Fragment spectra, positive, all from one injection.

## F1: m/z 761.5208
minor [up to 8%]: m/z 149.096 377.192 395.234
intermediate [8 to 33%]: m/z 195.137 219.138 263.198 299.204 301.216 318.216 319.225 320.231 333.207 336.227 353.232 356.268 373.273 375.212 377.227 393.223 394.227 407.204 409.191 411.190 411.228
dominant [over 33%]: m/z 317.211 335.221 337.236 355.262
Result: Ion formula probably C44H73O10+. Observed at 41 s.
Peaks: 407.204 C22H31O7+ | 395.234 C29H31O+ | 377.227 C29H29+ | 373.273 C24H37O3+ | 355.262 C24H35O2+ | 353.232 C20H33O5+ | 337.236 C20H33O4+ | 335.221 C20H31O4+ | 319.225 C20H31O3+ | 317.211 C20H29O3+ | 301.216 C20H29O2+ | 219.138 C14H19O2+ | 195.137 C12H19O2+ | 149.096 C10H13O+

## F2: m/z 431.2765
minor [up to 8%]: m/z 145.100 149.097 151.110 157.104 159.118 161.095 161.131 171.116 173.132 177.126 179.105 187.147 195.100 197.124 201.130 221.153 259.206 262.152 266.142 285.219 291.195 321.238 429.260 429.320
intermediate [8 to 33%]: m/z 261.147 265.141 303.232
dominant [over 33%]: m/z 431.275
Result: Ion formula probably C24H40NaO5+. Observed at 232 s.
Peaks: 431.275 C24H40NaO5+ (precursor) | 303.232 C20H31O2+ | 291.195 C18H27O3+ | 285.219 C18H30NaO+ | 265.141 C13H22NaO4+ | 261.147 C16H21O3+ | 221.153 C14H21O2+ | 179.105 C9H16NaO2+ | 177.126 C10H18NaO+ | 173.132 C13H17+ | 171.116 C13H15+ | 161.095 C11H13O+ | 149.097 C10H13O+

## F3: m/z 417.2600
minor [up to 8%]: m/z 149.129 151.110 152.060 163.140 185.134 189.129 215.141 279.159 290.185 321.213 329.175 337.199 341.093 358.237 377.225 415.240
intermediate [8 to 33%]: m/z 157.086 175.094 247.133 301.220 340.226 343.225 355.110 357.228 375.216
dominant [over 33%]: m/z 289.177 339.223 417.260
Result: Ion formula probably C23H38NaO5+. A better scan would help confirm this. Observed at 195 s.

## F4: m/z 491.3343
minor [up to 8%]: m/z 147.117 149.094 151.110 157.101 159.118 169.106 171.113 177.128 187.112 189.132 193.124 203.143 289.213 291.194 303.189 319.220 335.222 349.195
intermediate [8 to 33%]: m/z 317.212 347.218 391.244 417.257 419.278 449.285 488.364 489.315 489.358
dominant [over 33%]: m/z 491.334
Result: Losses from the precursor: C3H6 to 449.285. Small ions: 157.101 C12H13+. Observed at 237 s.

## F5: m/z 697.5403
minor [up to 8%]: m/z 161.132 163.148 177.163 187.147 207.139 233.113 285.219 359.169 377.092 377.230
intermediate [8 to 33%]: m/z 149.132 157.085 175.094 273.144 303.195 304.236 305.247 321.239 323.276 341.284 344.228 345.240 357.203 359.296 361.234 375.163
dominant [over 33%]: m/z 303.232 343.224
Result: No annotation. Observed at 181 s.

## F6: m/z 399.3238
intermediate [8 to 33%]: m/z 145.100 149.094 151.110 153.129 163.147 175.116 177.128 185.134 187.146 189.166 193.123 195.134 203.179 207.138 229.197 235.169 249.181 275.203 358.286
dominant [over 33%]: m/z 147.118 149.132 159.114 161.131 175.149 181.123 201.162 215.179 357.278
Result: No annotation. Observed at 217 s.

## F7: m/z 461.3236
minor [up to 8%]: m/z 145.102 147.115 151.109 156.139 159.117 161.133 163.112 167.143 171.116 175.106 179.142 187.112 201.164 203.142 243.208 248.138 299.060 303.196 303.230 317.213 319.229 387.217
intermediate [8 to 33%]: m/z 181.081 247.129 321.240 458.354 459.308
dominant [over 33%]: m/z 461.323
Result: Small ions: 171.116 C13H15+, 167.143 C11H19O+, 163.112 C11H15O+, 159.117 C12H15+. Observed at 264 s.

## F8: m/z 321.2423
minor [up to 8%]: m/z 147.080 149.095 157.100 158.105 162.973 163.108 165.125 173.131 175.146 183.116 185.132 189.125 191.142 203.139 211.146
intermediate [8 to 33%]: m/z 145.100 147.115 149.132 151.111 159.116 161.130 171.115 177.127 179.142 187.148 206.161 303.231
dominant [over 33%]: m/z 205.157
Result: Ion C20H33O3+, likely [M+H]+ of C20H32O3; structure open. Observed at 176 s.
Peaks: 303.231 C20H31O2+ | 205.157 C14H21O+ | 191.142 C13H19O+ | 187.148 C14H19+ | 179.142 C12H19O+ | 177.127 C12H17O+ | 159.116 C12H15+ | 149.095 C10H13O+ | 147.080 C10H11O+

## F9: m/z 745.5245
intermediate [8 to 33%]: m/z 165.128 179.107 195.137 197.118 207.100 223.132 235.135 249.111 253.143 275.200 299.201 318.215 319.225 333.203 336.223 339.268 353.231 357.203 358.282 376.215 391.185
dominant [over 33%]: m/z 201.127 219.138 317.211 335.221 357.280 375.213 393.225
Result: Small ions: 165.128 C11H17O+. Observed at 110 s.

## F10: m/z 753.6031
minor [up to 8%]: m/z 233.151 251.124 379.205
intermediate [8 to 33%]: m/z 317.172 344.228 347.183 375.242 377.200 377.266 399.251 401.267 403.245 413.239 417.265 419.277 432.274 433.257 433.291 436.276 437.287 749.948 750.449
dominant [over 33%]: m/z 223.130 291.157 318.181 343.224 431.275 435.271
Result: Ion formula probably C48H81O6+. A better scan would help confirm this. Observed at 187 s.

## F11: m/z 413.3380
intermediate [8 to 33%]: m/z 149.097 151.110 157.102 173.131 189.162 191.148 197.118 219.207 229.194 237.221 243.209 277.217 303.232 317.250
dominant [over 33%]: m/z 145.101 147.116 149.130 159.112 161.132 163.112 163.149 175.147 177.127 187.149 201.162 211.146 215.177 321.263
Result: Small ions: 163.112 C11H15O+. Observed at 246 s.

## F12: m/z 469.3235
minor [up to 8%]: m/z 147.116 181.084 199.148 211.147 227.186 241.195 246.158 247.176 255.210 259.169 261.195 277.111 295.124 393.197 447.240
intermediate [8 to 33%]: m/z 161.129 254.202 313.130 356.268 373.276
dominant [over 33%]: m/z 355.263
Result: No annotation. Observed at 52 s.

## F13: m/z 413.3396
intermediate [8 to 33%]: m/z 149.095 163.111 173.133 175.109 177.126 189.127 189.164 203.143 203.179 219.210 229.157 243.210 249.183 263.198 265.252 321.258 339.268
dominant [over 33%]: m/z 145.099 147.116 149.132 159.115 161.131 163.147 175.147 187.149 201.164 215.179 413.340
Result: Ion formula probably C28H45O2+. A better scan would help confirm this. Observed at 252 s.
Peaks: 413.340 C28H45O2+ (precursor) | 339.268 C24H35O+ | 265.252 C18H33O+ | 243.210 C18H27+ | 219.210 C16H27+ | 215.179 C16H23+ | 203.179 C15H23+ | 203.143 C14H19O+ | 201.164 C15H21+ | 189.164 C14H21+ | 189.127 C13H17O+ | 187.149 C14H19+ | 175.147 C13H19+ | 173.133 C13H17+ | 163.111 C11H15O+ | 149.095 C10H13O+

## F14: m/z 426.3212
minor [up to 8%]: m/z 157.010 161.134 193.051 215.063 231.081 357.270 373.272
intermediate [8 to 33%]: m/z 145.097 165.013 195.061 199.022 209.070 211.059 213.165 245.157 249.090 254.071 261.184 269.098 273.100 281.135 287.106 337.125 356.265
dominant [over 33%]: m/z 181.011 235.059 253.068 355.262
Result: The ion is C24H44NO5+. Much of the strong signal is not assigned to this ion. Observed at 30 s.

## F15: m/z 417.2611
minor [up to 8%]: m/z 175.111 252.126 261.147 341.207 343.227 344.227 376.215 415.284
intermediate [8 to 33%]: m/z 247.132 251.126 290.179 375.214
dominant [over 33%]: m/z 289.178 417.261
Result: Ion formula probably C23H38NaO5+. Observed at 205 s.
Peaks: 417.261 C23H38NaO5+ (precursor) | 375.214 C20H32NaO5+ | 343.227 C22H31O3+ | 341.207 C20H30NaO3+ | 289.178 C16H26NaO3+ | 251.126 C12H20NaO4+ | 247.132 C15H19O3+ | 175.111 C12H15O+
Chance of each structure for C23H38O5 [M+Na]+: 8-iso Prostaglandin E2 isopropyl ester, CCCCCC(O)C=CC1C(O)CC(=O)C1CC=CCCCC(=O)OC(C)C (0.14) | none of these (0.86)

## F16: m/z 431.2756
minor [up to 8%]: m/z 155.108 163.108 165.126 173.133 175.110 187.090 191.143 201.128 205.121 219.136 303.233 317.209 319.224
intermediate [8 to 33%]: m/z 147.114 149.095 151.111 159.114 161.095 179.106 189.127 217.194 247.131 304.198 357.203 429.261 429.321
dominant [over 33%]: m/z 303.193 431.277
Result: Ion formula probably C24H40NaO5+. A better scan would help confirm this. Observed at 221 s.
Peaks: 431.277 C24H40NaO5+ (precursor) | 357.203 C20H30NaO4+ | 319.224 C18H32NaO3+ | 317.209 C18H30NaO3+ | 303.193 C17H28NaO3+ | 205.121 C13H17O2+ | 191.143 C13H19O+ | 189.127 C13H17O+ | 179.106 C11H15O2+ | 173.133 C13H17+ | 165.126 C9H18NaO+ | 161.095 C11H13O+ | 149.095 C10H13O+

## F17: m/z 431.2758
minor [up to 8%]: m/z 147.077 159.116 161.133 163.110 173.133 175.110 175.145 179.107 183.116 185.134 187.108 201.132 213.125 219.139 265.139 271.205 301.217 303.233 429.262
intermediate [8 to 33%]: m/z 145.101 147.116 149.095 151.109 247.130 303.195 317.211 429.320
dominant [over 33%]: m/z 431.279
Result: Small ions: 159.116 C12H15+. Observed at 223 s.

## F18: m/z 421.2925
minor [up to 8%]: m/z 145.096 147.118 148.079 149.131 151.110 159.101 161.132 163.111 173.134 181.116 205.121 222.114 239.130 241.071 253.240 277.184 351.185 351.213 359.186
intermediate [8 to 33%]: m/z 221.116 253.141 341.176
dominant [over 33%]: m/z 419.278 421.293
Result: Small ions: 159.101 C8H15O3+. Observed at 232 s.

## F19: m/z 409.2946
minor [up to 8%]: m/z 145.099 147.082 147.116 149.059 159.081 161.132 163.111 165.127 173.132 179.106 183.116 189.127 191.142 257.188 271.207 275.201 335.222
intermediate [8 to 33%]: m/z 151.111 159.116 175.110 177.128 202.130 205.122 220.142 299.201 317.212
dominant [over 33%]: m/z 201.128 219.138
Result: Ion C24H41O5+, likely [M+H]+ of C24H40O5; structure open. Observed at 208 s.
Peaks: 335.222 C20H31O4+ | 275.201 C18H27O2+ | 219.138 C14H19O2+ | 205.122 C13H17O2+ | 191.142 C13H19O+ | 189.127 C13H17O+ | 183.116 C14H15+ | 179.106 C11H15O2+ | 177.128 C12H17O+ | 173.132 C13H17+ | 165.127 C11H17O+ | 163.111 C11H15O+ | 159.116 C12H15+ | 159.081 C11H11O+ | 149.059 C9H9O2+

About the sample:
Mass spectrometer: maXis
Study design: Synthetic mixtures of acyl esters were made by esterification with fatty acids of different chain lengths and analysed by LC-MS/MS to create reference MS/MS spectra. These spectra support reverse metabolomics searches of public data. No biological comparison is designed.
Sample metadata: method: LC-MS/MS, maXis Q-ToF, positive mode; material: synthetic acyl ester mixture with fatty acid C20:3; run type: standard
Title: Synthetic mixtures of acyl esters
Repository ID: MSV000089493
